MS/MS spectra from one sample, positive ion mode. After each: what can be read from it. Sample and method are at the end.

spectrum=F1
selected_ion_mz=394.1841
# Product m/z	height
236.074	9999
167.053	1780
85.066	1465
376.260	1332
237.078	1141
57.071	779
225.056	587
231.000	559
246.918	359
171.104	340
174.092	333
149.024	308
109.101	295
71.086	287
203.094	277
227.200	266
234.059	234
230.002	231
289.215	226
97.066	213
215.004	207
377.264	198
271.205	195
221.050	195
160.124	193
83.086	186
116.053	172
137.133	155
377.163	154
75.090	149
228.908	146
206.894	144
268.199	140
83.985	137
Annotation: Fragments with one fitting formula: 85.066 C5H9O+, 57.071 C4H9+. No formula scored well. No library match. Retention 2133 s.

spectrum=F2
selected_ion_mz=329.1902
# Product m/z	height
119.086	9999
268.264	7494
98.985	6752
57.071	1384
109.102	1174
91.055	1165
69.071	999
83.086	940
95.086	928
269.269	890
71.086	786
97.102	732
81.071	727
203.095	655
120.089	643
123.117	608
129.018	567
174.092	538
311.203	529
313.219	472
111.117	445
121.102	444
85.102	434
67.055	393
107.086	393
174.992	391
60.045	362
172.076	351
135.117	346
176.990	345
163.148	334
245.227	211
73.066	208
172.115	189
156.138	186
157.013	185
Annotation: Fragments with one fitting formula: 123.117 C9H15+, 119.086 C9H11+, 109.102 C8H13+, 97.102 C7H13+, 95.086 C7H11+, 91.055 C7H7+, 83.086 C6H11+, 81.071 C6H9+, 71.086 C5H11+, 69.071 C5H9+, 57.071 C4H9+. No formula scored well. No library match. Retention 2134 s.

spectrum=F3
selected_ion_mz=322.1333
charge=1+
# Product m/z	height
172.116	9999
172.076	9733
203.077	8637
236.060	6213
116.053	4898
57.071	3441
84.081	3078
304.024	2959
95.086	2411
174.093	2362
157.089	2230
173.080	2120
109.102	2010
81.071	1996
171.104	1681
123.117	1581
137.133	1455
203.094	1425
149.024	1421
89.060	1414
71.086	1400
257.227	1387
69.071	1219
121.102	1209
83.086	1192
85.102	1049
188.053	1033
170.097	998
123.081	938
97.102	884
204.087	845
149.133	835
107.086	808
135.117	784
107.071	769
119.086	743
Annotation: Fragments with one fitting formula: 137.133 C10H17+, 135.117 C10H15+, 123.117 C9H15+, 123.081 C8H11O+, 121.102 C9H13+, 119.086 C9H11+, 109.102 C8H13+, 107.086 C8H11+, 107.071 C4H11O3+, 97.102 C7H13+, 95.086 C7H11+, 89.060 C4H9O2+, 85.102 C6H13+, 84.081 C5H10N+, 83.086 C6H11+, 81.071 C6H9+, 71.086 C5H11+, 69.071 C5H9+, 57.071 C4H9+. Often a marker: 84.081 (lysine or pipecolate immonium); isomers are possible. No formula scored well. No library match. Retention 2134 s.

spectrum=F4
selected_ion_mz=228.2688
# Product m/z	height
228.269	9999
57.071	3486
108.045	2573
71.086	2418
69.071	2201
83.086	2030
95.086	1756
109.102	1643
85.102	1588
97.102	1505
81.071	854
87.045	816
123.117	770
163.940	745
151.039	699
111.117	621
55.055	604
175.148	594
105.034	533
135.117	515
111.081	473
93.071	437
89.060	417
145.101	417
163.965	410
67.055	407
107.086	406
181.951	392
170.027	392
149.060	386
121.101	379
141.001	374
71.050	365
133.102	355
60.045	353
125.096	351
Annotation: Ion formula C15H34N+; adduct and structure open. Retention 2134 s.

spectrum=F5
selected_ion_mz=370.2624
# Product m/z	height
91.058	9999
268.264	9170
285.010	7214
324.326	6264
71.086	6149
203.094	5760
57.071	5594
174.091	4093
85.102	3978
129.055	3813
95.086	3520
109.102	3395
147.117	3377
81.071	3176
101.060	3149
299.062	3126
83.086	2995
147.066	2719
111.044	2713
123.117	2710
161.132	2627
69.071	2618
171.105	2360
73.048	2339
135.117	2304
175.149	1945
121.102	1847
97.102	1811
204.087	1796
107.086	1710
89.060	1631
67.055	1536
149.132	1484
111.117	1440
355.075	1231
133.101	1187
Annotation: Fragments with one fitting formula: 147.117 C11H15+, 135.117 C10H15+, 123.117 C9H15+, 121.102 C9H13+, 111.117 C8H15+, 111.044 C6H7O2+, 109.102 C8H13+, 107.086 C8H11+, 101.060 C5H9O2+, 97.102 C7H13+, 95.086 C7H11+, 89.060 C4H9O2+, 85.102 C6H13+, 83.086 C6H11+, 81.071 C6H9+, 71.086 C5H11+, 69.071 C5H9+, 67.055 C5H7+, 57.071 C4H9+. Often a marker: 89.060 (polyethylene glycol unit); isomers are possible. No formula scored well. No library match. Retention 2135 s.

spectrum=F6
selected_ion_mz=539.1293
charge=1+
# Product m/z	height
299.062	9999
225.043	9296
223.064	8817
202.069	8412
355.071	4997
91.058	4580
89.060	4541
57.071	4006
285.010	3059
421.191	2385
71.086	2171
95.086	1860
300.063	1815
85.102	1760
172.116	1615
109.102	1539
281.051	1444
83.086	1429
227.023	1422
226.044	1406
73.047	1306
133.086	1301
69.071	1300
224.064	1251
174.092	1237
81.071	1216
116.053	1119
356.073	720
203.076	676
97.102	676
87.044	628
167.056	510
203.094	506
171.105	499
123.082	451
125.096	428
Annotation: Fragments with one fitting formula: 109.102 C8H13+, 97.102 C7H13+, 95.086 C7H11+, 89.060 C4H9O2+, 87.044 C4H7O2+, 85.102 C6H13+, 83.086 C6H11+, 81.071 C6H9+, 71.086 C5H11+, 69.071 C5H9+, 57.071 C4H9+. Often a marker: 89.060 (polyethylene glycol unit); isomers are possible. No formula scored well. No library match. Retention 2135 s.

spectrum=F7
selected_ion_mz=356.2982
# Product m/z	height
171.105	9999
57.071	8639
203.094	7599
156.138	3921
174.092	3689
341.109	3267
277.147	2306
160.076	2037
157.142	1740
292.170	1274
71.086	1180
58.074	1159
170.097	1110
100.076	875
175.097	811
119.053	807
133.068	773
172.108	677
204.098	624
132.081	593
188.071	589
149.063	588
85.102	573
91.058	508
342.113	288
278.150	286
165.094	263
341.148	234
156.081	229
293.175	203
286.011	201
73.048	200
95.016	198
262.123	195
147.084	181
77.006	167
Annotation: Fragments with one fitting formula: 132.081 C9H10N+, 100.076 C5H10NO+, 85.102 C6H13+, 71.086 C5H11+, 57.071 C4H9+. No formula scored well. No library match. Retention 2135 s.

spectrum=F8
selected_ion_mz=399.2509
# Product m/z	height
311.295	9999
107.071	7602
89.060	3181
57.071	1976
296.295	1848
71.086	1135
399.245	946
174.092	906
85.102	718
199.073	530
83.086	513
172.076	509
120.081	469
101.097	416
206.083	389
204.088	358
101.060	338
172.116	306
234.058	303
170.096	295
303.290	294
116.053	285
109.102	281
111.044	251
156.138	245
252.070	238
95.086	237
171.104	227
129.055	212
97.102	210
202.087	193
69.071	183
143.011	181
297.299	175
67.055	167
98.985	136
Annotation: Fragments with one fitting formula: 107.071 C4H11O3+, 89.060 C4H9O2+, 85.102 C6H13+, 83.086 C6H11+, 71.086 C5H11+, 57.071 C4H9+. Often a marker: 89.060 (polyethylene glycol unit); isomers are possible. No formula scored well. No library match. Retention 2136 s.

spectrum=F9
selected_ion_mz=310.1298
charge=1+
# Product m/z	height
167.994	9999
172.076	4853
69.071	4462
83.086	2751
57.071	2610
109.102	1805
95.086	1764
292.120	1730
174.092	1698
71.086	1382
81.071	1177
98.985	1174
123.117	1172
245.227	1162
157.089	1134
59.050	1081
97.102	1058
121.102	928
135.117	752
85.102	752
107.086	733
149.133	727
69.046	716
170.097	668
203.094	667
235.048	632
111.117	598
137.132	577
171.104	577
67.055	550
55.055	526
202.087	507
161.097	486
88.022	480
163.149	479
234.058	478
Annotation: Ion C16H24NOS2+, likely [M+H]+ of C16H23NOS2; structure open. Likely class: Benzothiazoles. This scan alone may not settle the call. Confidence 0.73. Retention 2136 s.
Peak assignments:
- m/z 55.055 C4H7+
- m/z 57.071 C4H9+
- m/z 59.050 C3H7O+
- m/z 67.055 C5H7+
- m/z 69.071 C5H9+
- m/z 71.086 C5H11+
- m/z 81.071 C6H9+
- m/z 83.086 C6H11+
- m/z 85.102 C6H13+
- m/z 88.022 C3H6NS+
- m/z 95.086 C7H11+
- m/z 97.102 C7H13+
- m/z 107.086 C8H11+
- m/z 109.102 C8H13+
- m/z 111.117 C8H15+ (C8H9NOS2 lost)
- m/z 121.102 C9H13+ (C7H11NOS2 lost)
- m/z 123.117 C9H15+ (C7H9NOS2 lost)
- m/z 135.117 C10H15+ (C6H9NOS2 lost)
- m/z 137.132 C10H17+ (C6H7NOS2 lost)
- m/z 149.133 C11H17+ (C5H7NOS2 lost)
- m/z 157.089 C11H11N+•
- m/z 161.097 C11H13O+ (C5H11NS2 lost)
- m/z 163.149 C12H19+ (C4H5NOS2 lost)
- m/z 167.994 C7H6NS2+ (C9H18O lost)
- m/z 172.076 C11H10NO+ (C5H14S2 lost)
- m/z 292.120 C16H22NS2+ (H2O lost)

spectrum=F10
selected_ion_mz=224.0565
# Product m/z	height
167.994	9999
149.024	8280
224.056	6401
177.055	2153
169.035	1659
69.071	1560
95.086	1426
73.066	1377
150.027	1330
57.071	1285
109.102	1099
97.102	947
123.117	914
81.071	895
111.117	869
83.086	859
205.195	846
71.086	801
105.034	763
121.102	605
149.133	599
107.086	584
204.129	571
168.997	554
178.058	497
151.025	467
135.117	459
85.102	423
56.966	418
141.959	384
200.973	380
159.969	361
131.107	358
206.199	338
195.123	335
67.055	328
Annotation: Ion formula probably C11H14NS2+. This spectrum alone may not be enough to confirm it. Retention 2136 s.

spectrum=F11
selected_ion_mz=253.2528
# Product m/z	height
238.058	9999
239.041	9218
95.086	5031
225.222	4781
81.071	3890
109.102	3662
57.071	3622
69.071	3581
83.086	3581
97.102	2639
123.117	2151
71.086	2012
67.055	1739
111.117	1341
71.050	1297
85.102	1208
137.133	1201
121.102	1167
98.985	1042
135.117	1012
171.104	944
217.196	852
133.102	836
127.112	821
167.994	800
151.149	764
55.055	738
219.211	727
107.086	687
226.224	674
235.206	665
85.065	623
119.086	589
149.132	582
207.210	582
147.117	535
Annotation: Ion formula C17H33O+; adduct and structure open. Confidence 0.98. Retention 2137 s.
Possible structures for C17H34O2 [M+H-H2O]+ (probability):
- 4-hydroxyheptadecan-6-one, CCCCCCCCCCCC(=O)CC(O)CCC (0.15)
- FA 17:0, CCCCCCCCCCCCCCCCC(=O)O (0.03)
- 1-hydroxyheptadecan-4-one, CCCCCCCCCCCCCC(=O)CCCO (0.03)
- none of these (0.79)
Peak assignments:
- m/z 55.055 C4H7+ (C13H26O lost)
- m/z 57.071 C4H9+ (C13H24O lost)
- m/z 67.055 C5H7+ (C12H26O lost)
- m/z 69.071 C5H9+ (C12H24O lost)
- m/z 71.050 C4H7O+ (C13H26 lost)
- m/z 71.086 C5H11+ (C12H22O lost)
- m/z 81.071 C6H9+ (C11H24O lost)
- m/z 83.086 C6H11+ (C11H22O lost)
- m/z 85.065 C5H9O+ (C12H24 lost)
- m/z 85.102 C6H13+ (C11H20O lost)
- m/z 95.086 C7H11+ (C10H22O lost)
- m/z 97.102 C7H13+ (C10H20O lost)
- m/z 107.086 C8H11+ (C9H22O lost)
- m/z 109.102 C8H13+ (C9H20O lost)
- m/z 111.117 C8H15+ (C9H18O lost)
- m/z 121.102 C9H13+ (C8H20O lost)
- m/z 123.117 C9H15+ (C8H18O lost)
- m/z 127.112 C8H15O+ (C9H18 lost)
- m/z 135.117 C10H15+ (C7H18O lost)
- m/z 137.133 C10H17+ (C7H16O lost)
- m/z 151.149 C11H19+ (C6H14O lost)
- m/z 219.211 C16H27+ (CH6O lost)
- m/z 225.222 C15H29O+ (C2H4 lost)

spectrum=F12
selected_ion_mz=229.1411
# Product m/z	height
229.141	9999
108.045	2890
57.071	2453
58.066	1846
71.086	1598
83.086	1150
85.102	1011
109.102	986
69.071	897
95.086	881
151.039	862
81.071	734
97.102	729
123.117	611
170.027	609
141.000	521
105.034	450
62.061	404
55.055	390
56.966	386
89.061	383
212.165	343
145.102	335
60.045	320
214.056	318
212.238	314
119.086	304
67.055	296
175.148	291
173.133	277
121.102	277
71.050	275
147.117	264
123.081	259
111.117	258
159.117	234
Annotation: Ion C10H22NaO4+, likely [M+Na]+ of C10H22O4; structure open. This scan alone may not settle the call. Confidence 0.72. Retention 2137 s.
Peak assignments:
- m/z 55.055 C4H7+ (C6H15NaO4 lost)
- m/z 57.071 C4H9+ (C6H13NaO4 lost)
- m/z 67.055 C5H7+ (C5H15NaO4 lost)
- m/z 69.071 C5H9+ (C5H13NaO4 lost)
- m/z 71.050 C4H7O+ (C6H15NaO3 lost)
- m/z 71.086 C5H11+ (C5H11NaO4 lost)
- m/z 81.071 C6H9+ (C4H13NaO4 lost)
- m/z 83.086 C6H11+ (C4H11NaO4 lost)
- m/z 85.102 C6H13+ (C4H9NaO4 lost)
- m/z 89.061 C4H9O2+ (C6H13NaO2 lost)
- m/z 95.086 C7H11+ (C3H11NaO4 lost)
- m/z 97.102 C7H13+ (C3H9NaO4 lost)
- m/z 109.102 C8H13+ (C2H9NaO4 lost)
- m/z 111.117 C8H15+ (C2H7NaO4 lost)
- m/z 119.086 C9H11+ (CH11NaO4 lost)
- m/z 121.102 C9H13+ (CH9NaO4 lost)
- m/z 123.081 C8H11O+ (C2H11NaO3 lost)
- m/z 123.117 C9H15+ (CH7NaO4 lost)
- m/z 229.141 C10H22NaO4+ (precursor)

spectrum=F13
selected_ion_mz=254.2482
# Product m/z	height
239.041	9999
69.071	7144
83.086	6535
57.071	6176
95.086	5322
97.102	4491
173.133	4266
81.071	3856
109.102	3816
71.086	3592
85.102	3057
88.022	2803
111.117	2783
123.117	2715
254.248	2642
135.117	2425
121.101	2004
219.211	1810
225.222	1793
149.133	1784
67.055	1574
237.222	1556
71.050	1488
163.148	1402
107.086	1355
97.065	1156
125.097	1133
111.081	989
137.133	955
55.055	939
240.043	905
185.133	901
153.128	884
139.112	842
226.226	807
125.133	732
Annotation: Ion formula C16H32NO+; adduct and structure open. Confidence 1.00. Retention 2137 s.
Peak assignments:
- m/z 55.055 C4H7+ (C12H25NO lost)
- m/z 57.071 C4H9+ (C12H23NO lost)
- m/z 67.055 C5H7+ (C11H25NO lost)
- m/z 69.071 C5H9+ (C11H23NO lost)
- m/z 71.050 C4H7O+ (C12H25N lost)
- m/z 71.086 C5H11+ (C11H21NO lost)
- m/z 81.071 C6H9+ (C10H23NO lost)
- m/z 83.086 C6H11+ (C10H21NO lost)
- m/z 85.102 C6H13+ (C10H19NO lost)
- m/z 95.086 C7H11+ (C9H21NO lost)
- m/z 97.065 C6H9O+ (C10H23N lost)
- m/z 97.102 C7H13+ (C9H19NO lost)
- m/z 107.086 C8H11+ (C8H21NO lost)
- m/z 109.102 C8H13+ (C8H19NO lost)
- m/z 111.081 C7H11O+ (C9H21N lost)
- m/z 111.117 C8H15+ (C8H17NO lost)
- m/z 121.101 C9H13+ (C7H19NO lost)
- m/z 123.117 C9H15+ (C7H17NO lost)
- m/z 125.097 C8H13O+ (C8H19N lost)
- m/z 125.133 C9H17+ (C7H15NO lost)
- m/z 135.117 C10H15+ (C6H17NO lost)
- m/z 137.133 C10H17+ (C6H15NO lost)
- m/z 139.112 C9H15O+ (C7H17N lost)
- m/z 153.128 C10H17O+ (C6H15N lost)
- m/z 219.211 C16H27+ (H2O + NH3 lost)
- m/z 225.222 C15H29O+ (CH3N lost)
- m/z 237.222 C16H29O+ (NH3 lost)
- m/z 254.248 C16H32NO+ (precursor)

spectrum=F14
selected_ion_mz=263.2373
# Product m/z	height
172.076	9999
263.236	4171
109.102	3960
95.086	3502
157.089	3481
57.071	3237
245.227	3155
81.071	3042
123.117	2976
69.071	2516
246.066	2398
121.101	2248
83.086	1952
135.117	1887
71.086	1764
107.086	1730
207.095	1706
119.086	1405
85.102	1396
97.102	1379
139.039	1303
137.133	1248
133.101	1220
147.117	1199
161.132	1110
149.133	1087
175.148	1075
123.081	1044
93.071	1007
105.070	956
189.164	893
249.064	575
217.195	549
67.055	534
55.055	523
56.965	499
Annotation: Ion formula C18H31O+; adduct and structure open. Confidence 1.00. Retention 2138 s.
Peak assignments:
- m/z 55.055 C4H7+
- m/z 57.071 C4H9+
- m/z 67.055 C5H7+ (C13H24O lost)
- m/z 69.071 C5H9+ (C13H22O lost)
- m/z 71.086 C5H11+ (C13H20O lost)
- m/z 81.071 C6H9+ (C12H22O lost)
- m/z 83.086 C6H11+ (C12H20O lost)
- m/z 85.102 C6H13+ (C12H18O lost)
- m/z 93.071 C7H9+ (C11H22O lost)
- m/z 95.086 C7H11+ (C11H20O lost)
- m/z 97.102 C7H13+ (C11H18O lost)
- m/z 105.070 C8H9+ (C10H22O lost)
- m/z 107.086 C8H11+ (C10H20O lost)
- m/z 109.102 C8H13+ (C10H18O lost)
- m/z 119.086 C9H11+ (C9H20O lost)
- m/z 121.101 C9H13+ (C9H18O lost)
- m/z 123.081 C8H11O+ (C10H20 lost)
- m/z 123.117 C9H15+ (C9H16O lost)
- m/z 133.101 C10H13+ (C8H18O lost)
- m/z 135.117 C10H15+ (C8H16O lost)
- m/z 137.133 C10H17+ (C8H14O lost)
- m/z 147.117 C11H15+ (C7H16O lost)
- m/z 149.133 C11H17+ (C7H14O lost)
- m/z 161.132 C12H17+ (C6H14O lost)
- m/z 175.148 C13H19+ (C5H12O lost)
- m/z 189.164 C14H21+ (C4H10O lost)
- m/z 245.227 C18H29+ (H2O lost)
- m/z 263.236 C18H31O+ (precursor)

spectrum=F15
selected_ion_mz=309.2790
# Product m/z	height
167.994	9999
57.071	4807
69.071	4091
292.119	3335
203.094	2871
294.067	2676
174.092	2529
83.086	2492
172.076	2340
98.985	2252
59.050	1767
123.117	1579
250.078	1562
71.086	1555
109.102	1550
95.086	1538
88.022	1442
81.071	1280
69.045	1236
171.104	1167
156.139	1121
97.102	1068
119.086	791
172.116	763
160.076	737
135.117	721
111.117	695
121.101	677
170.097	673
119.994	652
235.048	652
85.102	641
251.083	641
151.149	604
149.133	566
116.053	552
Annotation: Ion formula C20H37O2+; adduct and structure open. Retention 2138 s.

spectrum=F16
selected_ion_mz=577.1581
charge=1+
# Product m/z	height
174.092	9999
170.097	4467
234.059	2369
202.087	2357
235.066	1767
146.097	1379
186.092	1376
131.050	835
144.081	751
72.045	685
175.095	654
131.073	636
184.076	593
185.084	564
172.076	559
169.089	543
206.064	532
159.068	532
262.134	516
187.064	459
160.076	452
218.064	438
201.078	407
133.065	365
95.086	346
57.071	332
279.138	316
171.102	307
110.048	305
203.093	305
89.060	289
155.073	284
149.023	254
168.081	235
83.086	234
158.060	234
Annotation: Fragments with one fitting formula: 146.097 C10H12N+, 144.081 C10H10N+, 72.045 C3H6NO+. No formula scored well. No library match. Retention 2138 s.

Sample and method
Source given for the study: environmental samples
Sample: method: amino acid targeted analysis; material: fracking fluid
Data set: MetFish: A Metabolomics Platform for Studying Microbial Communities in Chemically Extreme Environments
